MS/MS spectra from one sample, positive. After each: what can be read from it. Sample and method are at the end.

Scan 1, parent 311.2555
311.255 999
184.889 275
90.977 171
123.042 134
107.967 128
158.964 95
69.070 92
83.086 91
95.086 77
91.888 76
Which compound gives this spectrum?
Composition C17H36NaO3+; not identified further. This ion alone may not settle the call. It comes off at 383 s.

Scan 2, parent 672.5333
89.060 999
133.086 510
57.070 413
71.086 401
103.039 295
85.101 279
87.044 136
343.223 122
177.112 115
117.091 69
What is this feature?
Low-mass fragments fit 133.086 C6H13O3+, 117.091 C6H13O2+, 103.039 C4H7O3+, 89.060 C4H9O2+, 87.044 C4H7O2+, 85.101 C6H13+, 71.086 C5H11+, 57.070 C4H9+. Often a marker: 133.086 (polyethylene glycol unit), 89.060 (polyethylene glycol unit); isomers are possible. It comes off at 369 s.

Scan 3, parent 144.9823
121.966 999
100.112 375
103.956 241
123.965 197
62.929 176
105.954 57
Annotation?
Likely inorganic or metal-containing ion. (p = 0.80). It comes off at 370 s.

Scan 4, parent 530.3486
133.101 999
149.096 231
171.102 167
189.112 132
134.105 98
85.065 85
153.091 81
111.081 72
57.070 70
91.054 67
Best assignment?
Ion C31H48NO6+, likely [M+NH4]+ of C31H44O6; structure open. Class: Benzene and substituted derivatives. (p = 0.89). It comes off at 377 s.
Assigned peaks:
- 57.070 = C4H9+
- 85.065 = C5H9O+
- 91.054 = C7H7+
- 111.081 = C7H11O+
- 133.101 = C10H13+
- 149.096 = C10H13O+
- 153.091 = C9H13O2+
- 171.102 = C9H15O3+
- 189.112 = C9H17O4+

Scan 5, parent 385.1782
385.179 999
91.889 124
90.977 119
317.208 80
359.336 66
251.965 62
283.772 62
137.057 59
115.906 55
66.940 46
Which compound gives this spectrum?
Ion formula probably C21H30KO4+. This scan alone may not settle the call. It comes off at 384 s.

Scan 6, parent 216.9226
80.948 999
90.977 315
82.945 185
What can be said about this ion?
Likely salt cluster ion: C2O2ClF3Na3+. (p = 0.97). It comes off at 385 s.

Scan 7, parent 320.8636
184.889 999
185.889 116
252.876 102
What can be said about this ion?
Likely inorganic or metal-containing ion. (p = 0.80). It comes off at 393 s.

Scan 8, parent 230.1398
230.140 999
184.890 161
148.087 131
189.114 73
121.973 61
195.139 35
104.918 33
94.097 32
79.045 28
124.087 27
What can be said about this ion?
Ion formula probably C12H16N5+. The call may need more than this one scan. It comes off at 376 s.

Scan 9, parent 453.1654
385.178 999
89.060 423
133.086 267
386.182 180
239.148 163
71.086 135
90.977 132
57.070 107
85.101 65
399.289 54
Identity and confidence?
Ion formula probably C22H31KNaO6+. This ion alone may not settle the call. (p = 0.52). It comes off at 387 s.
Assigned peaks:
- 57.070 = C4H9+
- 71.086 = C5H11+
- 85.101 = C6H13+
- 239.148 = C10H23O6+
- 385.178 = C21H30KO4+ (loss of CHNaO2)

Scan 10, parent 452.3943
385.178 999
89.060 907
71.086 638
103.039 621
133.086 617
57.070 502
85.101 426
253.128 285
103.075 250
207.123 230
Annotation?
Composition C24H54NO6+; not identified further. Class: Organooxygen compounds. (p = 0.99). It comes off at 375 s.
Assigned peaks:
- 57.070 = C4H9+
- 71.086 = C5H11+
- 85.101 = C6H13+
- 103.039 = C4H7O3+
- 103.075 = C5H11O2+
- 207.123 = C9H19O5+

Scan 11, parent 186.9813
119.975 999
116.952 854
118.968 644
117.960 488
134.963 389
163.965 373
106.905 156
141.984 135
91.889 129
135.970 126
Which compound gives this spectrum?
Likely inorganic or metal-containing ion. (p = 0.80). It comes off at 380 s.

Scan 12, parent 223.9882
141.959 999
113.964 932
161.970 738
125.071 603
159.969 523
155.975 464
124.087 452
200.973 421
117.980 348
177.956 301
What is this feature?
Likely inorganic or metal-containing ion. (p = 0.80). It comes off at 379 s.

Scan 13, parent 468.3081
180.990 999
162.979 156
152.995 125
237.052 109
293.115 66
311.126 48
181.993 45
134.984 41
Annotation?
Ion C22H47NO7P+, likely [M+NH4]+ of C22H43O7P; structure open. (p = 0.74). It comes off at 369 s.
Assigned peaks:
- 134.984 = C3H4O4P+
- 152.995 = C3H6O5P+
- 162.979 = C4H4O5P+
- 180.990 = C4H6O6P+
- 237.052 = C8H14O6P+
- 311.126 = C12H24O7P+ (loss of C10H23N)

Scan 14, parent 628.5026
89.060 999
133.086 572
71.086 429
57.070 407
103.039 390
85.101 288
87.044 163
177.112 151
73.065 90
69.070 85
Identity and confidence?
Low-mass fragments fit 133.086 C6H13O3+, 103.039 C4H7O3+, 89.060 C4H9O2+, 87.044 C4H7O2+, 85.101 C6H13+, 73.065 C4H9O+, 71.086 C5H11+, 69.070 C5H9+, 57.070 C4H9+. Often a marker: 133.086 (polyethylene glycol unit), 89.060 (polyethylene glycol unit); isomers are possible. It comes off at 372 s.

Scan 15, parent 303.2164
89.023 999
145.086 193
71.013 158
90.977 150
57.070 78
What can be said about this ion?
Tentatively dibutyl 2-butoxybutanedioate, CCCCOC(=O)CC(OCCCC)C(=O)OCCCC (C16H30O5, [M+H]+). (p = 0.59). It comes off at 369 s.
Assigned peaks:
- 57.070 = C4H9+
- 71.013 = C3H3O2+
- 89.023 = C3H5O3+
- 145.086 = C7H13O3+ (loss of C9H18O2)
Ranked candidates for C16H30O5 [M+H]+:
- dibutyl 2-butoxybutanedioate, CCCCOC(=O)CC(OCCCC)C(=O)OCCCC (0.59)
- bis(2-methylpropyl) 2-(2-methylpropoxy)butanedioate, CC(C)COC(=O)CC(OCC(C)C)C(=O)OCC(C)C (0.09)
- something else (0.32)

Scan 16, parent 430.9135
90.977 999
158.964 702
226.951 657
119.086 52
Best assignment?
Likely salt cluster ion: C6H6O12Na7+. (p = 0.84). It comes off at 398 s.

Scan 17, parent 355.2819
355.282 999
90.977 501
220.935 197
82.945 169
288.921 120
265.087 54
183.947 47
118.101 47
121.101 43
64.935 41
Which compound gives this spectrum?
Composition C19H40NaO4+; not identified further. This ion alone may not settle the call. It comes off at 372 s.

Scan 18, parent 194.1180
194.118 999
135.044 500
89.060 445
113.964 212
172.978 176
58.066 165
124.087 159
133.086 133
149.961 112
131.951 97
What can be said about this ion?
Ion C11H16NO2+, likely [M+H]+ of C11H15NO2; structure open. This scan alone may not settle the call. (p = 0.78). It comes off at 390 s.
Assigned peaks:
- 58.066 = C3H8N+ (loss of C8H8O2)
- 135.044 = C8H7O2+ (loss of C3H9N)
- 194.118 = precursor

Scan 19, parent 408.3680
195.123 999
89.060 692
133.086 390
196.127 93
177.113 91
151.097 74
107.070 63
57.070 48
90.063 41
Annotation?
Tentatively 2-[2-[2-(2-tetradecoxyethoxy)ethoxy]ethoxy]ethanol, CCCCCCCCCCCCCCOCCOCCOCCOCCO or a related isomer (C22H46O5, [M+NH4]+). Class: Organooxygen compounds. (p = 0.63). It comes off at 397 s.
Assigned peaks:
- 57.070 = C4H9+
- 107.070 = C4H11O3+
- 151.097 = C6H15O4+
- 195.123 = C8H19O5+
Ranked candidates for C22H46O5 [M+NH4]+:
- 2-[2-[2-(2-tetradecoxyethoxy)ethoxy]ethoxy]ethanol, CCCCCCCCCCCCCCOCCOCCOCCOCCO (0.63)
- something else (0.37)

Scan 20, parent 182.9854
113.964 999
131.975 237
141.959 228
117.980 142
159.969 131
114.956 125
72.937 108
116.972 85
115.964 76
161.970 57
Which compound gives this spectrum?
Likely inorganic or metal-containing ion. (p = 0.80). It comes off at 385 s.

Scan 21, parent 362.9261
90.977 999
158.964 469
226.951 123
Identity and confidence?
Likely salt cluster ion: C5H5O10Na6+. (p = 0.94). It comes off at 393 s.

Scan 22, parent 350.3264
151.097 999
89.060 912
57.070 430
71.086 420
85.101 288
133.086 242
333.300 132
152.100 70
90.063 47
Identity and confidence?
Tentatively 2-[2-(2-tridecoxyethoxy)ethoxy]ethanol, CCCCCCCCCCCCCOCCOCCOCCO or a related isomer (C19H40O4, [M+NH4]+). Class: Organooxygen compounds. (p = 0.59). It comes off at 374 s.
Assigned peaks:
- 57.070 = C4H9+
- 71.086 = C5H11+
- 85.101 = C6H13+
- 151.097 = C6H15O4+ (loss of C13H29N)
- 333.300 = C19H41O4+ (loss of NH3)
Ranked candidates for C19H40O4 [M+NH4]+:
- 2-[2-(2-tridecoxyethoxy)ethoxy]ethanol, CCCCCCCCCCCCCOCCOCCOCCO (0.59)
- 2-[2-[2-(11-methyldodecoxy)ethoxy]ethoxy]ethanol, CC(C)CCCCCCCCCCOCCOCCOCCO (0.07)
- something else (0.34)

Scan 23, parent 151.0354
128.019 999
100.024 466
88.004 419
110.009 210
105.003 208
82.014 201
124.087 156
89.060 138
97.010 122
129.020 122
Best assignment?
Likely magnesium adduct ion: MgC5H7N2O2+. This scan alone may not settle the call. (p = 0.77). It comes off at 373 s.

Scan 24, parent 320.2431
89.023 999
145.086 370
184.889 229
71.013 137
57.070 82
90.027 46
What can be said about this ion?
Tentatively dibutyl 2-butoxybutanedioate, CCCCOC(=O)CC(OCCCC)C(=O)OCCCC (C16H30O5, [M+NH4]+). (p = 0.53). It comes off at 370 s.
Assigned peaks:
- 57.070 = C4H9+
- 71.013 = C3H3O2+
- 89.023 = C3H5O3+
- 145.086 = C7H13O3+ (loss of C9H21NO2)
Ranked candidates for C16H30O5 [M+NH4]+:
- dibutyl 2-butoxybutanedioate, CCCCOC(=O)CC(OCCCC)C(=O)OCCCC (0.53)
- bis(2-methylpropyl) 2-(2-methylpropoxy)butanedioate, CC(C)COC(=O)CC(OCC(C)C)C(=O)OCC(C)C (0.15)
- bis(2-methylpropyl) 2-butoxybutanedioate, CCCCOC(CC(=O)OCC(C)C)C(=O)OCC(C)C (0.04)
- something else (0.28)

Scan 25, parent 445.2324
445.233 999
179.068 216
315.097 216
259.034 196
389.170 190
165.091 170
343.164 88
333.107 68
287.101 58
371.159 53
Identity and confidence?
Tentatively dibutyl 2-dibutoxyphosphorylbutanedioate, CCCCOC(=O)CC(C(=O)OCCCC)P(=O)(OCCCC)OCCCC (C20H39O7P, [M+Na]+). Class: Organic phosphonic acids and derivatives. (p = 0.52). It comes off at 369 s.
Assigned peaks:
- 165.091 = C10H13O2+
- 179.068 = C8H12NaO3+
- 259.034 = C8H13NaO6P+ (loss of C12H26O)
- 287.101 = C11H21NaO5P+ (loss of C9H18O2)
- 315.097 = C12H21NaO6P+ (loss of C8H18O)
- 333.107 = C12H23NaO7P+ (loss of C8H16)
- 343.164 = C15H29NaO5P+ (loss of C5H10O2)
- 371.159 = C16H29NaO6P+ (loss of C4H10O)
- 389.170 = C16H31NaO7P+ (loss of C4H8)
- 445.233 = precursor
Ranked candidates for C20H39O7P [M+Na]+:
- dibutyl 2-dibutoxyphosphorylbutanedioate, CCCCOC(=O)CC(C(=O)OCCCC)P(=O)(OCCCC)OCCCC (0.52)
- CC(C)COC(=O)CC(C(=O)OCC(C)C)P(=O)(OCC(C)C)OCC(C)C (in silico) (0.06)
- something else (0.42)

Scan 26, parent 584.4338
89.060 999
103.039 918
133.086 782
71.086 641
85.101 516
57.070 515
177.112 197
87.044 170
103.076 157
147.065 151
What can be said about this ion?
Low-mass fragments fit 147.065 C6H11O4+, 133.086 C6H13O3+, 103.076 C5H11O2+, 103.039 C4H7O3+, 89.060 C4H9O2+, 87.044 C4H7O2+, 85.101 C6H13+, 71.086 C5H11+, 57.070 C4H9+. Often a marker: 133.086 (polyethylene glycol unit), 89.060 (polyethylene glycol unit); isomers are possible. It comes off at 368 s.

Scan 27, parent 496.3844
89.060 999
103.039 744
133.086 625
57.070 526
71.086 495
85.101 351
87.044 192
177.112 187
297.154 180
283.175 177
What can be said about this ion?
Tentatively CCCCCCCCCCCCCOCCOCCOCCOCCOCCOCC(=O)O or a related isomer (C25H50O8, [M+NH4]+). Class: Carboxylic acids and derivatives. (p = 0.58). It comes off at 372 s.
Assigned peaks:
- 57.070 = C4H9+
- 71.086 = C5H11+
- 85.101 = C6H13+
- 87.044 = C4H7O2+
- 89.060 = C4H9O2+
- 103.039 = C4H7O3+
- 133.086 = C6H13O3+
- 177.112 = C8H17O4+
- 283.175 = C12H27O7+
- 297.154 = C12H25O8+ (loss of C13H29N)
Ranked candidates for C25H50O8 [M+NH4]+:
- CCCCCCCCCCCCCOCCOCCOCCOCCOCCOCC(=O)O (0.58)
- something else (0.42)

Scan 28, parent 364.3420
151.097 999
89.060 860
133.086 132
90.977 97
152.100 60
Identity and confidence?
Tentatively 2-[2-(2-tetradecoxyethoxy)ethoxy]ethanol, CCCCCCCCCCCCCCOCCOCCOCCO or a related isomer (C20H42O4, [M+NH4]+). Class: Organooxygen compounds. (p = 0.52). It comes off at 399 s.
Assigned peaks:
- 151.097 = C6H15O4+
Ranked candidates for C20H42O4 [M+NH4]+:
- 2-[2-(2-tetradecoxyethoxy)ethoxy]ethanol, CCCCCCCCCCCCCCOCCOCCOCCO (0.52)
- 2-[2-(2-tetradecan-2-yloxyethoxy)ethoxy]ethanol, CCCCCCCCCCCCC(C)OCCOCCOCCO (0.05)
- something else (0.43)

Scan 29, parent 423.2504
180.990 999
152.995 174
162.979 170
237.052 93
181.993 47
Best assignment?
Tentatively dibutyl 2-dibutoxyphosphorylbutanedioate, CCCCOC(=O)CC(C(=O)OCCCC)P(=O)(OCCCC)OCCCC (C20H39O7P, [M+H]+). Class: Organic phosphonic acids and derivatives. (p = 0.63). It comes off at 369 s.
Assigned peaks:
- 152.995 = C3H6O5P+
- 162.979 = C4H4O5P+
- 180.990 = C4H6O6P+
- 237.052 = C8H14O6P+ (loss of C12H26O)
Ranked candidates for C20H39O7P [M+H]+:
- dibutyl 2-dibutoxyphosphorylbutanedioate, CCCCOC(=O)CC(C(=O)OCCCC)P(=O)(OCCCC)OCCCC (0.63)
- something else (0.37)

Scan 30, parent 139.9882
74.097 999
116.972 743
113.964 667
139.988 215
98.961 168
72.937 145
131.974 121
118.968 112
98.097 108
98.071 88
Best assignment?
Likely inorganic or metal-containing ion. This scan alone may not settle the call. (p = 0.78). It comes off at 375 s.

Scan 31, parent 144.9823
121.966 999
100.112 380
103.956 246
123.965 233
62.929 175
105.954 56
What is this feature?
Likely inorganic or metal-containing ion. (p = 0.80). It comes off at 390 s.

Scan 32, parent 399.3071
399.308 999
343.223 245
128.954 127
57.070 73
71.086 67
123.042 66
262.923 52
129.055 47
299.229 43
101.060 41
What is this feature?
Ion formula probably C21H44NaO5+. This ion alone may not settle the call. It comes off at 368 s.

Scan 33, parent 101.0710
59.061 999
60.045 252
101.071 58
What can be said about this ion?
Ion C4H9N2O+, likely [M+H]+ of C4H8N2O; structure open. (p = 0.80). It comes off at 390 s.
Assigned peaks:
- 59.061 = C2H7N2+ (loss of C2H2O)
- 60.045 = C2H6NO+ (loss of C2H3N)
- 101.071 = precursor
Ranked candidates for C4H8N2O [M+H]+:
- N-(1-aminoethenyl)acetamide, C=C(N)NC(C)=O (0.19)
- N-(methyliminomethyl)acetamide, CN=CNC(C)=O (0.07)
- something else (0.74)

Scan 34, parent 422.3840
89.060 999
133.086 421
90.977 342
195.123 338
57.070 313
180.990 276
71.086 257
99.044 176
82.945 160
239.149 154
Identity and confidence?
Tentatively 2-[2-[2-(2-pentadecoxyethoxy)ethoxy]ethoxy]ethanol, CCCCCCCCCCCCCCCOCCOCCOCCOCCO or a related isomer (C23H48O5, [M+NH4]+). Class: Organooxygen compounds. (p = 0.55). It comes off at 380 s.
Assigned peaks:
- 57.070 = C4H9+
- 71.086 = C5H11+
- 99.044 = C5H7O2+
- 195.123 = C8H19O5+
Ranked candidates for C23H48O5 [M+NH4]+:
- 2-[2-[2-(2-pentadecoxyethoxy)ethoxy]ethoxy]ethanol, CCCCCCCCCCCCCCCOCCOCCOCCOCCO (0.55)
- something else (0.45)

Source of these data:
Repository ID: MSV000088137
